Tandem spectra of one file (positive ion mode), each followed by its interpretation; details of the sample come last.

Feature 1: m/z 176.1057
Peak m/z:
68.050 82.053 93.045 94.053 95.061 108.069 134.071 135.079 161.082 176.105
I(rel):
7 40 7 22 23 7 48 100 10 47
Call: Low-mass fragments fit 134.071 C7H8N3+, 68.050 C4H6N+. Eluted at 580 s.

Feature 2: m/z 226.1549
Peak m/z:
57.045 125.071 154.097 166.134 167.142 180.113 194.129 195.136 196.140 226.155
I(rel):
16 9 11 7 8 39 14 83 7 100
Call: Low-mass fragments fit 166.134 C9H16N3+, 125.071 C6H9N2O+, 57.045 C2H5N2+. Eluted at 588 s.

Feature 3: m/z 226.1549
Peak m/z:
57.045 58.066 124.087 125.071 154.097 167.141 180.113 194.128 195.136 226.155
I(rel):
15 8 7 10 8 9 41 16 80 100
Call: Low-mass fragments fit 154.097 C7H12N3O+, 124.087 C6H10N3+, 58.066 C3H8N+, 57.045 C2H5N2+. Eluted at 584 s.

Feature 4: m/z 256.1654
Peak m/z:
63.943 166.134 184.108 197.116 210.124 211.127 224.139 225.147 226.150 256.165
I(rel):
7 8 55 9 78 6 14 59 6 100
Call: Low-mass fragments fit 166.134 C9H16N3+. Eluted at 585 s.

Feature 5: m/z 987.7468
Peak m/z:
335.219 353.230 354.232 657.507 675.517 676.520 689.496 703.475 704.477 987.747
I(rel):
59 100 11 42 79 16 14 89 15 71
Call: Unknown. Eluted at 587 s.

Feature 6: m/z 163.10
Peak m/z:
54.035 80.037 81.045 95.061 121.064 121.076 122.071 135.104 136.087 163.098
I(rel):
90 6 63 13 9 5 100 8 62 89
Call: Low-mass fragments fit 95.061 C5H7N2+, 81.045 C4H5N2+, 54.035 C3H4N+. Eluted at 587 s.

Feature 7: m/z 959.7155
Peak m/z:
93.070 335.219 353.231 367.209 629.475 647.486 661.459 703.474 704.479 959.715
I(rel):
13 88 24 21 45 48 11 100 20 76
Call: Low-mass fragments fit 93.070 C7H9+. Eluted at 585 s.

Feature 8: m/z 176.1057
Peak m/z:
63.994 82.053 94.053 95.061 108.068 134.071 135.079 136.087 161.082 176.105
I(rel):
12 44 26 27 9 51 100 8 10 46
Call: Low-mass fragments fit 136.087 C7H10N3+, 134.071 C7H8N3+. Eluted at 584 s.

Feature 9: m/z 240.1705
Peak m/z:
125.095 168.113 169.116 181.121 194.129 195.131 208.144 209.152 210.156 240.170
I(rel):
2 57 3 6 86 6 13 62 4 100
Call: Low-mass fragments fit 168.113 C8H14N3O+. Eluted at 582 s.

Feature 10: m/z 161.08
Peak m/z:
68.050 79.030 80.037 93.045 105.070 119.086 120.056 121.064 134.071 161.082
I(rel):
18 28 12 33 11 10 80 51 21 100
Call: Low-mass fragments fit 93.045 C5H5N2+, 79.030 C4H3N2+, 68.050 C4H6N+. Eluted at 579 s.

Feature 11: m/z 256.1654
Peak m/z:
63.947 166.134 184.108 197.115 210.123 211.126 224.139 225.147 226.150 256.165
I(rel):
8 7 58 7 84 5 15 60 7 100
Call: Low-mass fragments fit 166.134 C9H16N3+. Eluted at 582 s.

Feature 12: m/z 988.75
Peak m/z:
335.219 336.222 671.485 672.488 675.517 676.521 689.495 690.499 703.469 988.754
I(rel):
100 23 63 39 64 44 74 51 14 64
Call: Unknown. Eluted at 581 s.

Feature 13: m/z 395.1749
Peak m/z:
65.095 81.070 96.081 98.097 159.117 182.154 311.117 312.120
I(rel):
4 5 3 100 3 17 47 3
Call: Low-mass fragments fit 98.097 C6H12N+. Eluted at 580 s.

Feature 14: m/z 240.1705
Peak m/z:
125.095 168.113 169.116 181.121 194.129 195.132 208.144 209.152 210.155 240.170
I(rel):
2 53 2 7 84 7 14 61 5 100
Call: Low-mass fragments fit 168.113 C8H14N3O+. Eluted at 586 s.

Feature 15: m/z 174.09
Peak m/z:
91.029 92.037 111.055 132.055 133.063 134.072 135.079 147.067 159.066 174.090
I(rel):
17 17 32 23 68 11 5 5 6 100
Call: Low-mass fragments fit 147.067 C7H7N4+, 132.055 C7H6N3+. Eluted at 582 s.

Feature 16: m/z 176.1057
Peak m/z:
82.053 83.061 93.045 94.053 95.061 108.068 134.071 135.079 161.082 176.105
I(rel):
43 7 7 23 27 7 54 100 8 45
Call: Low-mass fragments fit 134.071 C7H8N3+. Eluted at 587 s.

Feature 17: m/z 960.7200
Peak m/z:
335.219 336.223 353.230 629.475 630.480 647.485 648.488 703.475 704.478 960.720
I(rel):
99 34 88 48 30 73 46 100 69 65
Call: No confident match or formula. Eluted at 588 s.

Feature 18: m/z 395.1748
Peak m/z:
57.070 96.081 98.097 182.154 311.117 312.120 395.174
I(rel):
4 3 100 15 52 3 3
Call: Low-mass fragments fit 98.097 C6H12N+. Eluted at 587 s.

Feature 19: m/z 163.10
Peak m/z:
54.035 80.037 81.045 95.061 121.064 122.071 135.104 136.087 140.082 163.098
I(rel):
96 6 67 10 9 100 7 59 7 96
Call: Low-mass fragments fit 95.061 C5H7N2+, 81.045 C4H5N2+, 54.035 C3H4N+. Eluted at 583 s.

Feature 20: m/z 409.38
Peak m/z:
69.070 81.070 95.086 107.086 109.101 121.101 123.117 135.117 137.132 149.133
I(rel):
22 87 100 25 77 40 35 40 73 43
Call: Low-mass fragments fit 149.133 C11H17+, 137.132 C10H17+, 135.117 C10H15+, 123.117 C9H15+, 121.101 C9H13+, 109.101 C8H13+, 107.086 C8H11+, 95.086 C7H11+, 81.070 C6H9+, 69.070 C5H9+. Eluted at 586 s.

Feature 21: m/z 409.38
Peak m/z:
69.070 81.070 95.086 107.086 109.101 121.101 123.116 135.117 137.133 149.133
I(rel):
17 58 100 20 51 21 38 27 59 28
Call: Low-mass fragments fit 149.133 C11H17+, 137.133 C10H17+, 135.117 C10H15+, 123.116 C9H15+, 121.101 C9H13+, 109.101 C8H13+, 107.086 C8H11+, 95.086 C7H11+, 81.070 C6H9+, 69.070 C5H9+. Eluted at 582 s.

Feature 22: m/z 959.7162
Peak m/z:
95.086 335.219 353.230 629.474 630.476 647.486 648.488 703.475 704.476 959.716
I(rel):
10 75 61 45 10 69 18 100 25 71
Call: Low-mass fragments fit 95.086 C7H11+. Eluted at 589 s.

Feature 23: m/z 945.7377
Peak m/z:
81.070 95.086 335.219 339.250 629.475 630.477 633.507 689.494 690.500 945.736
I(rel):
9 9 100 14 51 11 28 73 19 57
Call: Low-mass fragments fit 95.086 C7H11+, 81.070 C6H9+. Eluted at 585 s.

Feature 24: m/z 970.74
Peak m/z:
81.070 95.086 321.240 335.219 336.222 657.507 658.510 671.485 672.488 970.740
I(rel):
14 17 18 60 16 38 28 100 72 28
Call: Tentative composition C57H102NaO10+. Eluted at 579 s.

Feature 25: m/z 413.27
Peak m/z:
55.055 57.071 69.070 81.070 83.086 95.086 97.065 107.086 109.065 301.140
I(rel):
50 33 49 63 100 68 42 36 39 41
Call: Low-mass fragments fit 109.065 C7H9O+, 107.086 C8H11+, 97.065 C6H9O+, 95.086 C7H11+, 83.086 C6H11+, 81.070 C6H9+, 69.070 C5H9+, 57.071 C4H9+, 55.055 C4H7+. Eluted at 583 s.

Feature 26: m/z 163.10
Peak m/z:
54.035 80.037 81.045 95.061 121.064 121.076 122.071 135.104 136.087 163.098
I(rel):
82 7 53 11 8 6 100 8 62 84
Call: Low-mass fragments fit 95.061 C5H7N2+, 81.045 C4H5N2+, 54.035 C3H4N+. Eluted at 580 s.

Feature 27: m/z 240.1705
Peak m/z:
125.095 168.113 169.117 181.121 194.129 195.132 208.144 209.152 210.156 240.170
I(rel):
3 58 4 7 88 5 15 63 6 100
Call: Low-mass fragments fit 168.113 C8H14N3O+. Eluted at 579 s.

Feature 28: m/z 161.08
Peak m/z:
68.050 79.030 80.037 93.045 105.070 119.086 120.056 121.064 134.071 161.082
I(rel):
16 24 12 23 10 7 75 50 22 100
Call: Low-mass fragments fit 93.045 C5H5N2+, 79.030 C4H3N2+, 68.050 C4H6N+. Eluted at 586 s.

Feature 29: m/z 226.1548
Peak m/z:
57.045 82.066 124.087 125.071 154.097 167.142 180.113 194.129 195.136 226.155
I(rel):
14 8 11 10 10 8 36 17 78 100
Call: Low-mass fragments fit 154.097 C7H12N3O+, 125.071 C6H9N2O+, 124.087 C6H10N3+, 82.066 C5H8N+, 57.045 C2H5N2+. Eluted at 581 s.

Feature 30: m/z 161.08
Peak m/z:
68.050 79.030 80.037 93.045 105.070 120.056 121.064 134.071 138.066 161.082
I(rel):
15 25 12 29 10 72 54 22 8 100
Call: Low-mass fragments fit 93.045 C5H5N2+, 79.030 C4H3N2+, 68.050 C4H6N+. Eluted at 582 s.

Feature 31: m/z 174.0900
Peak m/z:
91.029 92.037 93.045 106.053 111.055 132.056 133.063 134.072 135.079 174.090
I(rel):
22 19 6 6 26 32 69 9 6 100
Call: Low-mass fragments fit 134.072 C7H8N3+, 132.056 C7H6N3+. Eluted at 588 s.

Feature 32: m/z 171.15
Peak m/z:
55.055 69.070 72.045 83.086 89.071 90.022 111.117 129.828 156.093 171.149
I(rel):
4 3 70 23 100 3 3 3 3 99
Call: Low-mass fragments fit 89.071 C3H9N2O+, 83.086 C6H11+, 72.045 C3H6NO+. Eluted at 586 s.

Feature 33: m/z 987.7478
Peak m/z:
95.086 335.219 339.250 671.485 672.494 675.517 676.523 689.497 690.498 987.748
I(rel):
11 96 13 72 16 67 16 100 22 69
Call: Low-mass fragments fit 95.086 C7H11+. Eluted at 580 s.

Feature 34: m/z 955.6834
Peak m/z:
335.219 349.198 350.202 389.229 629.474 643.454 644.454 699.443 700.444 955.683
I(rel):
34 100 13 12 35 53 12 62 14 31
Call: No confident match or formula. Eluted at 581 s.

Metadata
Source: Euphorbiaceae
Mass spectrometer: Q-Exactive Plus
Preparation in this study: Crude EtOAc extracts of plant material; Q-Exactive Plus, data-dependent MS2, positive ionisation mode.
Extract: ethyl acetate
Material: plant crude extract
Setting: New Caledonia
Method: Q-Exactive Plus, ddMS2, positive mode
Study: New Caledonian Euphorbiaceae part1
MassIVE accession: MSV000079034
